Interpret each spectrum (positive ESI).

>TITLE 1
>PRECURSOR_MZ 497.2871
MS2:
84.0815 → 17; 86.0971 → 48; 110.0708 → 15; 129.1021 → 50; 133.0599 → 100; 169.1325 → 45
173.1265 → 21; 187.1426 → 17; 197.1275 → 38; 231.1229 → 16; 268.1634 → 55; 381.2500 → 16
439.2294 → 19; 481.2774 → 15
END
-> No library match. No formula scored well. Fragments with one fitting formula: 86.0971 C5H12N+, 84.0815 C5H10N+. Possible markers: 86.0971 (leucine or isoleucine immonium), 84.0815 (lysine or pipecolate immonium). RT = 3.7 min

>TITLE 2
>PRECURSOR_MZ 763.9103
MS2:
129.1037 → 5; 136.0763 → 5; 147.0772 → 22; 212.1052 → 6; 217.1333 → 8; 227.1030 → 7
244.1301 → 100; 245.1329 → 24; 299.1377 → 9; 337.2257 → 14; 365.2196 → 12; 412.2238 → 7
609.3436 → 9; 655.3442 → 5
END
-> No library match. No formula scored well. Fragments with one fitting formula: 147.0772 C5H11N2O3+, 136.0763 C8H10NO+. RT = 4.5 min

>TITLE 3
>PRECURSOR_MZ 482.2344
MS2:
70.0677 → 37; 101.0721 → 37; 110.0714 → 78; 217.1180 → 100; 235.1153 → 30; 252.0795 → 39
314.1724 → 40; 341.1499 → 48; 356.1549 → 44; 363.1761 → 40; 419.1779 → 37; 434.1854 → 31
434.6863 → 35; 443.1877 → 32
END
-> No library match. No formula scored well. Fragments with one fitting formula: 110.0714 C5H8N3+, 101.0721 C4H9N2O+. Possible markers: 110.0714 (histidine immonium). RT = 3.1 min

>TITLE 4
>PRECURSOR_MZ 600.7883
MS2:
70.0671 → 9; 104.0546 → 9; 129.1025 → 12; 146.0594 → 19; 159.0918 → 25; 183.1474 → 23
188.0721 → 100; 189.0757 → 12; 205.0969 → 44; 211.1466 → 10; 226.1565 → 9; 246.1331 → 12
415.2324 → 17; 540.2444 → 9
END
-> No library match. No formula scored well. Fragments with one fitting formula: 159.0918 C10H11N2+. Possible markers: 159.0918 (tryptophan immonium). RT = 4.0 min

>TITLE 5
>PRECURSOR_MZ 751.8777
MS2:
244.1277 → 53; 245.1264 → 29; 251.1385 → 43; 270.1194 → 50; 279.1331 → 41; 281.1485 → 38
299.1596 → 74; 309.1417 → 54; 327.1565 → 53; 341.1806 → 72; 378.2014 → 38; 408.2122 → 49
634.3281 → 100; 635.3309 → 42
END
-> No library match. No formula scored well. RT = 4.2 min

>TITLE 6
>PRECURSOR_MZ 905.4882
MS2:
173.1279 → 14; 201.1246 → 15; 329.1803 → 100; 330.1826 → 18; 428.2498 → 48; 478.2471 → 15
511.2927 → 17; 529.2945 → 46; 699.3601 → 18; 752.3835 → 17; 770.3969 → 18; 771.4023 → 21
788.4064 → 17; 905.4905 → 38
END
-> Ion C38H69N10O15+, likely [M+H]+ of C38H68N10O15; structure open. This scan alone may not settle the call. Confidence 0.83. RT = 3.4 min.
Fragment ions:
  905.4905 = C38H69N10O15+ precursor
  788.4064 = C34H58N7O14+ (loss of C4H11N3O)
  770.3969 = C34H56N7O13+ (loss of C4H13N3O2)
  752.3835 = C29H54N9O14+ (loss of C9H15NO)
  511.2927 = C27H43O9+
  201.1246 = C9H17N2O3+
Structure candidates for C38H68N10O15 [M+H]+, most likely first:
  CC(NC(=O)C(NC(=O)C(CO)NC(=O)C(NC(=O)C(NC(=O)C(CCC(N)=O)NC(=O)C(NC(=O)C(N)C(C)O)C(C)C)C(C)C)C(C)O)C(C)O)C(=O)NC(C(=O)O)C(C)C, p=0.08
  CC(C)CC(NC(=O)C(N)CO)C(=O)NC(CCC(N)=O)C(=O)NC(C(=O)NC(C(=O)NC(CO)C(=O)NC(C(=O)NC(C)C(=O)NC(C(=O)O)C(C)C)C(C)O)C(C)O)C(C)C (in silico), p=0.03
  not listed, p=0.89

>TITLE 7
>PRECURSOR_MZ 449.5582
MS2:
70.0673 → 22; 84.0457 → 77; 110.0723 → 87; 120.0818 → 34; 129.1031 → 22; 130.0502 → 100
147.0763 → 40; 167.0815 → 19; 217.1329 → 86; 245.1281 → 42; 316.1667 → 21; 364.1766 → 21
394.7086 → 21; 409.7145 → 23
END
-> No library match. No formula scored well. Fragments with one fitting formula: 147.0763 C5H11N2O3+, 130.0502 C5H8NO3+, 129.1031 C6H13N2O+, 120.0818 C8H10N+. Possible markers: 120.0818 (phenylalanine immonium). RT = 3.2 min

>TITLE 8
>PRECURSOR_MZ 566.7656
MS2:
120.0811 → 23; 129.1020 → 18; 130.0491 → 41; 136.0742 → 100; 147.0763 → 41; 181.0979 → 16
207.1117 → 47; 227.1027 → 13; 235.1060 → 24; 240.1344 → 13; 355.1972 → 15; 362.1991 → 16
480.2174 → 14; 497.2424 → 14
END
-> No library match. No formula scored well. Fragments with one fitting formula: 147.0763 C5H11N2O3+, 120.0811 C8H10N+. Possible markers: 120.0811 (phenylalanine immonium). RT = 3.4 min

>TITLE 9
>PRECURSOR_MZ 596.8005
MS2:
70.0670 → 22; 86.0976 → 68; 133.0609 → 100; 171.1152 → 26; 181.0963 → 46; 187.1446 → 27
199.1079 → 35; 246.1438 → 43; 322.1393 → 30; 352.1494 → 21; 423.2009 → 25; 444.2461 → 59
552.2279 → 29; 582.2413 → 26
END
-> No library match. No formula scored well. Fragments with one fitting formula: 86.0976 C5H12N+. Possible markers: 86.0976 (leucine or isoleucine immonium). RT = 3.5 min

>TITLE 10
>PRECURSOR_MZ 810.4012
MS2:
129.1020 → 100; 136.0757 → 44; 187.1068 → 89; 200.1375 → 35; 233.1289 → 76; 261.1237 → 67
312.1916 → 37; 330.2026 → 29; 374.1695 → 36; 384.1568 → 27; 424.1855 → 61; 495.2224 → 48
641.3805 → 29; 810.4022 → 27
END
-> Tentative composition C40H56N7O11+. Confidence 0.55. RT = 4.1 min.
Fragment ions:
  810.4022 = C40H56N7O11+ precursor
  424.1855 = C18H26N5O7+
  374.1695 = C14H24N5O7+
  330.2026 = C15H28N3O5+
  261.1237 = C14H17N2O3+
  233.1289 = C13H17N2O2+
  136.0757 = C8H10NO+
  129.1020 = C6H13N2O+

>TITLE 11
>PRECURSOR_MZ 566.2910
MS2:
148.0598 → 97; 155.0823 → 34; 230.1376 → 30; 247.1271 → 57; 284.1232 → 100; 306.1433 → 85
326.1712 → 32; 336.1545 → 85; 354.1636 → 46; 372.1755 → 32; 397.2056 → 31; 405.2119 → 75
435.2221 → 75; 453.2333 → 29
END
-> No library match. No formula scored well. Fragments with one fitting formula: 155.0823 C7H11N2O2+. RT = 3.9 min

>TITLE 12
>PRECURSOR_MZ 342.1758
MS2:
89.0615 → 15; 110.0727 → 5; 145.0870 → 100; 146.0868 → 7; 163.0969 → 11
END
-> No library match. Ranked ion formulas (unconfirmed): C13H28NO9+ (70% of fragment height). Top candidate: [M+NH4]+ of C13H24O9. If C13H28NO9+: fragment formulas: 163.0969 C7H15O4+, 145.0870 C7H13O3+. RT = 1.1 min

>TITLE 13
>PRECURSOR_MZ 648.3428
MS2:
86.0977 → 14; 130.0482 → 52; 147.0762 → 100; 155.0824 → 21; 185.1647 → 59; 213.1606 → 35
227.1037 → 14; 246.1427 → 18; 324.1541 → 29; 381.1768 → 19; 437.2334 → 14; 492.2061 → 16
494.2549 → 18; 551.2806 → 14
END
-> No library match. No formula scored well. Fragments with one fitting formula: 147.0762 C5H11N2O3+. RT = 3.8 min

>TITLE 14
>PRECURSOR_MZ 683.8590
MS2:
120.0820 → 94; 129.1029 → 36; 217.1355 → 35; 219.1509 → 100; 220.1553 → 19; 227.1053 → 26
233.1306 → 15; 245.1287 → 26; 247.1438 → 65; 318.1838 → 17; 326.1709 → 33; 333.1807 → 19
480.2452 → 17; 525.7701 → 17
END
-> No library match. No formula scored well. Fragments with one fitting formula: 129.1029 C6H13N2O+, 120.0820 C8H10N+. Possible markers: 120.0820 (phenylalanine immonium). RT = 4.5 min

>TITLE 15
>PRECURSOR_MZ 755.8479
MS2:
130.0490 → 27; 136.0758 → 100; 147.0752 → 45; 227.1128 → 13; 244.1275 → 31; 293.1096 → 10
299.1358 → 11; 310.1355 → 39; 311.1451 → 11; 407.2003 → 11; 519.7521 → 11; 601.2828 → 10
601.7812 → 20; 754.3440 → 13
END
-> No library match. No formula scored well. RT = 3.7 min

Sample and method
Source given for the study: food metagenome
MS platform: maXis
This injection: extract: ethanol; material: food and beverage; method: C18 RP-UHPLC, Bruker maXis Impact Q-TOF, positive mode LC-MS/MS
Study: Global Foodomics dataset 3500
